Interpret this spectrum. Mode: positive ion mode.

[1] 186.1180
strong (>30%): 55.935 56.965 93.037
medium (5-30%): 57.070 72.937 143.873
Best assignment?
Best ion formula, uncertain: C8H18NaO3+. The selected precursor is its M+1 isotope peak. Eluted at 6.8 min.

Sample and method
Sample origin: Homo sapiens
Instrument: Q Exactive
Material: plasma
Clinical group: first episode psychosis
Project: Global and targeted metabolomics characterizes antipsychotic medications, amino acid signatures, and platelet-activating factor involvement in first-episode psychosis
